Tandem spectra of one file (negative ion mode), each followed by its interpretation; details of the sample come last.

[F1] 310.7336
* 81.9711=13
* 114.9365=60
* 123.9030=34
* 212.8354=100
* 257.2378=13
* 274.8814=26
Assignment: Reads as inorganic or metal-containing ion. Observed at 240 s. CE 77.

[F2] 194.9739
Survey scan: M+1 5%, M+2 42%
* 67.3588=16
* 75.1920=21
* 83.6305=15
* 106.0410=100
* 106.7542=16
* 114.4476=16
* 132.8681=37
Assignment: Reads as inorganic or metal-containing ion. This scan alone may not settle the call. Observed at 273 s. CE 77.

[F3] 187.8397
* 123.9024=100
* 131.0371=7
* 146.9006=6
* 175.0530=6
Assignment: Reads as inorganic or metal-containing ion. Observed at 283 s. CE 77.

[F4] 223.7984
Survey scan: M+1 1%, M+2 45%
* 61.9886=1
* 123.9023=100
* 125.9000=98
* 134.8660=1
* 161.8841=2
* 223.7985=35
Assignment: Reads as inorganic or metal-containing ion. Observed at 238 s. CE 77.

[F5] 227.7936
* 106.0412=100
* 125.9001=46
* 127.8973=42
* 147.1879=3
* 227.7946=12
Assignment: Reads as inorganic or metal-containing ion. Observed at 274 s. CE 77.

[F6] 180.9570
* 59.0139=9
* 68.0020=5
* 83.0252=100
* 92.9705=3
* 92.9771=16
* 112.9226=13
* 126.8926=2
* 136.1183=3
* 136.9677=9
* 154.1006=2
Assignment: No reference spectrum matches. Tentative formulas, best first: C4H3Cl2N2O2- (score 0.47, explains 56%). The spectrum may be mixed. Observed at 285 s. CE 77.

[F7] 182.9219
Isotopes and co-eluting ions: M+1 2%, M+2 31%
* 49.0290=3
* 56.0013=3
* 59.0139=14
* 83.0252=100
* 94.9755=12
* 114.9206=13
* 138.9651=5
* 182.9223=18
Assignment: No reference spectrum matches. Formula: undetermined. Observed at 266 s. CE 77.

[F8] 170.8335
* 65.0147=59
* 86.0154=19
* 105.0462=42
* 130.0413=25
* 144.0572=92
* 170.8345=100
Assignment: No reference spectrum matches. Formula: undetermined. The spectrum may be mixed. Observed at 244 s. CE 77.

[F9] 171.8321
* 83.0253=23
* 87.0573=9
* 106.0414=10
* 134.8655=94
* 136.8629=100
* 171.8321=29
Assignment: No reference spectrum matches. Formula: undetermined. Observed at 229 s. CE 77.

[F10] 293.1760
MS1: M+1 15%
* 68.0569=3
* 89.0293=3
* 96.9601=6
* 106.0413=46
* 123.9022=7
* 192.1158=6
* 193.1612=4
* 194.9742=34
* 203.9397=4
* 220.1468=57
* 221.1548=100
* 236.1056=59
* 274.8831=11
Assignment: [M-H]- of C17H26O4, probably CC(C)(C)C1=CC(O)(CCC(=O)O)C=C(C(C)(C)C)C1=O. Class: Prenol lipids. This scan alone may not settle the call. Observed at 241 s. CE 77.
Annotated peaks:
  m/z 236.1056 C13H16O4-•
  m/z 221.1548 C14H21O2- from *C1(O)C=C(C(C)(C)C)C(=O)C(C(C)(C)C)=C1
  m/z 220.1468 C14H20O2-•
Candidates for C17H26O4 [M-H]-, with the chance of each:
  CC(C)(C)C1=CC(O)(CCC(=O)O)C=C(C(C)(C)C)C1=O, p=0.83
  something else, p=0.17

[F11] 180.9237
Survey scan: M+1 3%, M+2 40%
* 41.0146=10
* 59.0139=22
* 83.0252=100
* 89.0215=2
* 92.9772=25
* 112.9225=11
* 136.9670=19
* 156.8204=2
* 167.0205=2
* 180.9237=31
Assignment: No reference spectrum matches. Formula: undetermined. Observed at 247 s. CE 77.

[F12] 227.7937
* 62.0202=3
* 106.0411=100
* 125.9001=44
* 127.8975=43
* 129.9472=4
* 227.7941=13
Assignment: Reads as inorganic or metal-containing ion. The spectrum may be mixed. Observed at 242 s. CE 77.

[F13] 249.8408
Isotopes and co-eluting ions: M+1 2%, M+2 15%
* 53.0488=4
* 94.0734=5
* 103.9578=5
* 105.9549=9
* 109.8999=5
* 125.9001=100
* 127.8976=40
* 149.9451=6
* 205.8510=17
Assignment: Reads as inorganic or metal-containing ion. Observed at 227 s. CE 77.

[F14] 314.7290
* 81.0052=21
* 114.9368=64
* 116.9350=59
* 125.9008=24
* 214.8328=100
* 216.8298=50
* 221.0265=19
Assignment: Reads as inorganic or metal-containing ion. Observed at 241 s. CE 77.

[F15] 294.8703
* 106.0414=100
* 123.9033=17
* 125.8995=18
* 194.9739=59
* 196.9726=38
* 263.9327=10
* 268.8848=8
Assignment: Reads as inorganic or metal-containing ion. Observed at 251 s. CE 77.

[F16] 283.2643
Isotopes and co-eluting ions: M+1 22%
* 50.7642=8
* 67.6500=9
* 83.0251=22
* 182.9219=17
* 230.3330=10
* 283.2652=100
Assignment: The ion is C18H35O2-. This scan alone may not settle the call. Observed at 272 s. CE 77.

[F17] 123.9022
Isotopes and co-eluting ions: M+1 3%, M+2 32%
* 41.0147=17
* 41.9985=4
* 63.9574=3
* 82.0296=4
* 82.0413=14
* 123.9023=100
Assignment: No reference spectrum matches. Formula: undetermined. Observed at 267 s. CE 77.

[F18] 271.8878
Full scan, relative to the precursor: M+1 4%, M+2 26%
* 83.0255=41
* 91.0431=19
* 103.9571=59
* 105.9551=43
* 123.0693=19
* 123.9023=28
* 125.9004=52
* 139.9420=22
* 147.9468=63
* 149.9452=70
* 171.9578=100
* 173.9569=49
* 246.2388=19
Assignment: Reads as inorganic or metal-containing ion. Observed at 236 s. CE 77.

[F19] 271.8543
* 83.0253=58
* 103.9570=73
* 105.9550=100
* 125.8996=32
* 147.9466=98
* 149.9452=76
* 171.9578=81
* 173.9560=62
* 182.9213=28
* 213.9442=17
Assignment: Reads as inorganic or metal-containing ion. The spectrum may be mixed. Observed at 261 s. CE 77.

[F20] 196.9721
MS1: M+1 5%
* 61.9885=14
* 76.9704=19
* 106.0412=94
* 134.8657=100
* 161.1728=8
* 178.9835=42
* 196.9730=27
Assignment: Reads as inorganic or metal-containing ion. Observed at 244 s. CE 77.

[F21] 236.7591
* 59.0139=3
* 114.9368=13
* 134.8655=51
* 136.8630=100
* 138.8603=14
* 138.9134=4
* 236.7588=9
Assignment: Reads as inorganic or metal-containing ion. Observed at 283 s. CE 77.

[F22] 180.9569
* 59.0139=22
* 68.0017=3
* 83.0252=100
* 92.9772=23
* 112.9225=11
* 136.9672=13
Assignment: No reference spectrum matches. Formula: undetermined. The spectrum may be mixed. Observed at 239 s. CE 77.

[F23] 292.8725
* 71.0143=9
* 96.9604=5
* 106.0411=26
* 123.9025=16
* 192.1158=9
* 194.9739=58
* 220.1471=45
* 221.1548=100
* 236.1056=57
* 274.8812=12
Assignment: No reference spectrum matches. Formula: undetermined. The spectrum may be mixed. Observed at 229 s. CE 77.

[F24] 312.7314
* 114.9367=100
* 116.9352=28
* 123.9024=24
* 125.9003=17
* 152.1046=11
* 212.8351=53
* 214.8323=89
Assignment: Reads as inorganic or metal-containing ion. Observed at 240 s. CE 77.

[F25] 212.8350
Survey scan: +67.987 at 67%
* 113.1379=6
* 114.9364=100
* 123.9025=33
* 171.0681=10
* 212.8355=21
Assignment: Reads as inorganic or metal-containing ion. Observed at 240 s. CE 77.

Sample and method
Acquired on: Thermo Orbitrap Exploris 240
Sample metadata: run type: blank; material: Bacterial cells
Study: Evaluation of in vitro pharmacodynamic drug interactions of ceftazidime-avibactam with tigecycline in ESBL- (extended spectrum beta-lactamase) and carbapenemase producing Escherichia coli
